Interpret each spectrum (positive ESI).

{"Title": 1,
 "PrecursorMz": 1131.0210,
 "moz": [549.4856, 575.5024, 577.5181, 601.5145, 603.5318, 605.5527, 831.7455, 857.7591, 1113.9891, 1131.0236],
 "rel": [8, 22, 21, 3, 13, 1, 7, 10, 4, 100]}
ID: Likely formula C71H132O8 ([M+NH4]+, ion C71H136NO8+). It comes off at 11.3 min.

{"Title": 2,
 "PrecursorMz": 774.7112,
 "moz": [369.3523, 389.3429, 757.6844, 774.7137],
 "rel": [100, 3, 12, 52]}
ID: A weak lead: CE 26:4, C53H88O2, [M+NH4]+. It comes off at 11.4 min.
Peaks: 369.3523: C27H45+; 757.6844: C53H89O2+ (NH3 lost); 774.7137: C53H92NO2+ precursor

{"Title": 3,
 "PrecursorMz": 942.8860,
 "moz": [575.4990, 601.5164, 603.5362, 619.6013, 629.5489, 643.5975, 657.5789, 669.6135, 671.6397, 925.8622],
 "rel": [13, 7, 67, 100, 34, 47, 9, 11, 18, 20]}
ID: Likely formula C61H112O5 ([M+NH4]+, ion C61H116NO5+). A better scan would help confirm this. It comes off at 11.4 min.
Peaks: 575.4990: C37H67O4+; 601.5164: C39H69O4+; 603.5362: C39H71O4+; 619.6013: C41H79O3+; 629.5489: C41H73O4+; 643.5975: C43H79O3+; 657.5789: C43H77O4+; 669.6135: C45H81O3+; 925.8622: C61H113O5+ (NH3 lost)

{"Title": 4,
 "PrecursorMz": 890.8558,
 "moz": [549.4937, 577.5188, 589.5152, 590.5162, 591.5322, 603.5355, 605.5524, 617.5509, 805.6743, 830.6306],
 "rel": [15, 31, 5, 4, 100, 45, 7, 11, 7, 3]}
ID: Ion formula probably C57H112NO5+. It comes off at 11.4 min.
Peaks: 577.5188: C37H69O4+; 591.5322: C38H71O4+; 605.5524: C39H73O4+

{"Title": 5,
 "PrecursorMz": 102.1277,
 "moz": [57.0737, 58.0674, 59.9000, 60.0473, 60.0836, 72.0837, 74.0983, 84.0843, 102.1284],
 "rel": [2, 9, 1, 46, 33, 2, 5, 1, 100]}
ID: Ion formula probably C6H16N+. May be an in-source fragment. It comes off at 11.4 min.

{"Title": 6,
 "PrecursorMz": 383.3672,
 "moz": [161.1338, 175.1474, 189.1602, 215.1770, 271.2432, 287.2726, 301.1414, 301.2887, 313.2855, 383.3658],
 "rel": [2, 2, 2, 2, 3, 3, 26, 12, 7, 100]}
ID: No confident match or formula. It comes off at 11.4 min.

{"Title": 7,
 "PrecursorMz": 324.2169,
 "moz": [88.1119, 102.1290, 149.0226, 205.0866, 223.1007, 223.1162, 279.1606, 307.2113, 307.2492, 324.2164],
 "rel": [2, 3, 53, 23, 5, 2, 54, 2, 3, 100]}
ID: Ion formula probably C18H30NO4+. A better scan would help confirm this. It comes off at 11.5 min.
Peaks: 149.0226: C8H5O3+; 279.1606: C16H23O4+ (C2H7N lost); 324.2164: C18H30NO4+ precursor

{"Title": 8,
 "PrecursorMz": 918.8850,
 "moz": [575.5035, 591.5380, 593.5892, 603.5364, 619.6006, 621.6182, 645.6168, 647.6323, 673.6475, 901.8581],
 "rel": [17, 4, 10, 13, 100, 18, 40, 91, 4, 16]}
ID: Ion formula probably C59H116NO5+. It comes off at 11.5 min.
Peaks: 593.5892: C39H77O3+; 619.6006: C41H79O3+; 621.6182: C41H81O3+; 645.6168: C43H81O3+; 647.6323: C43H83O3+; 901.8581: C59H113O5+ (NH3 lost)

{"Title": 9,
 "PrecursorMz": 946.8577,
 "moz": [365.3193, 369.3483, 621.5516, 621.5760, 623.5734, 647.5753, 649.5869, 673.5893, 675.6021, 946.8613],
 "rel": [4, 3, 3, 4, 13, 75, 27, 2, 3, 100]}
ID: Ion formula probably C63H112NO4+. It comes off at 11.6 min.
Candidates for C63H108O4 [M+NH4]+, with the chance of each: CCCCCC=CCC=CCCCCCCCC(=O)OC(CC=CCCCCCCCC(=O)OC1CCC2(C)C(=CCC3C2CCC2(C)C(C(C)CCCC(C)C)CCC32)C1)CCCCCC (in silico): 0.15; none of these: 0.85
Peaks: 365.3193: C27H41+; 623.5734: C43H75O2+; 647.5753: C45H75O2+; 649.5869: C45H77O2+; 946.8613: C63H112NO4+ precursor

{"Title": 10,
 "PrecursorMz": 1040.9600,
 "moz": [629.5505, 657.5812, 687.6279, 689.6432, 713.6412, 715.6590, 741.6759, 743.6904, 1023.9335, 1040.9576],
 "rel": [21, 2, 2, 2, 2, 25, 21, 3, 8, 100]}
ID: Likely formula C67H122O6 ([M+NH4]+, ion C67H126NO6+). It comes off at 11.6 min.
Peaks: 629.5505: C41H73O4+; 657.5812: C43H77O4+; 687.6279: C45H83O4+; 689.6432: C45H85O4+; 713.6412: C47H85O4+; 715.6590: C47H87O4+; 741.6759: C49H89O4+; 743.6904: C49H91O4+; 1023.9335: C67H123O6+ (NH3 lost); 1040.9576: C67H126NO6+ precursor

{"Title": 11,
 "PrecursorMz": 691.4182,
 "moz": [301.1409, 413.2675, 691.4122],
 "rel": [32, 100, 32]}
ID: Ion formula probably C40H60NaO8+. A better scan would help confirm this. It comes off at 11.7 min.
Peaks: 301.1409: C16H22NaO4+; 691.4122: C40H60NaO8+ precursor

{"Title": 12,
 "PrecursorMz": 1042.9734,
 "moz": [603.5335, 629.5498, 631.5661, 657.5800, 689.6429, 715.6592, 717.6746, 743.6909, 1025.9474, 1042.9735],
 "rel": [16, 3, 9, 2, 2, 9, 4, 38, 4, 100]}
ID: Ion formula probably C67H128NO6+. It comes off at 11.8 min.
Peaks: 603.5335: C39H71O4+; 629.5498: C41H73O4+; 631.5661: C41H75O4+; 657.5800: C43H77O4+; 689.6429: C45H85O4+; 715.6592: C47H87O4+; 717.6746: C47H89O4+; 743.6909: C49H91O4+; 1025.9474: C67H125O6+ (NH3 lost); 1042.9735: C67H128NO6+ precursor

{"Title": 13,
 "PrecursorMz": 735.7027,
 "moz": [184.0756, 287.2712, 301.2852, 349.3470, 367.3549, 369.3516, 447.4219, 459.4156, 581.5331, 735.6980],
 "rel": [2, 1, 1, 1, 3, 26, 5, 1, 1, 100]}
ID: Probably CE 24:1, C51H90O2, as [M+H]+. It comes off at 11.9 min.
Peaks: 287.2712: C21H35+; 349.3470: C24H45O+; 367.3549: C24H47O2+; 369.3516: C27H45+; 447.4219: C30H55O2+; 581.5331: C40H69O2+; 735.6980: C51H91O2+ precursor

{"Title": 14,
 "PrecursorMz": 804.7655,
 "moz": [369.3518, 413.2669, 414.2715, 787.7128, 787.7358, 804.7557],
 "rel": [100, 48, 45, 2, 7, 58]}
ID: A weak lead: CE 28:3, C55H94O2, [M+NH4]+. It comes off at 12.1 min.
Peaks: 369.3518: C27H45+; 787.7358: C55H95O2+ (NH3 lost); 804.7557: C55H98NO2+ precursor

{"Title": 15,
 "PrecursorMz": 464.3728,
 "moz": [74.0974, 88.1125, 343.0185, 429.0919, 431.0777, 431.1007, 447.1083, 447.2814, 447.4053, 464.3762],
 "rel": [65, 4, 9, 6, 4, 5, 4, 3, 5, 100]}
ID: Low-mass fragments fit 88.1125 C5H14N+, 74.0974 C4H12N+. It comes off at 12.2 min.

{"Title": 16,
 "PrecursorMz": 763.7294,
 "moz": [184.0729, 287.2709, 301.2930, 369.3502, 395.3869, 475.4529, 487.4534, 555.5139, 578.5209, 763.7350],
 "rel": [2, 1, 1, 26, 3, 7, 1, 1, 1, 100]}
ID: Probably CE 26:1, C53H94O2, as [M+H]+. It comes off at 12.4 min.
Peaks: 369.3502: C27H45+; 395.3869: C26H51O2+; 475.4529: C32H59O2+; 487.4534: C33H59O2+; 555.5139: C38H67O2+; 763.7350: C53H95O2+ precursor

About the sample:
Study design: Lipidomics of HuH-7_Lok liver cells with stable overexpression of NAFLD-associated genes (TM6SF2 wild type and E167K variant) or antisense knockdown, grown in delipidated serum medium and loaded with oleic acid. The design compares variant and wild-type overexpression with vector controls, and knockdown with scrambled controls.
Run type: pooled QC
Method: positive mode QTOF
Data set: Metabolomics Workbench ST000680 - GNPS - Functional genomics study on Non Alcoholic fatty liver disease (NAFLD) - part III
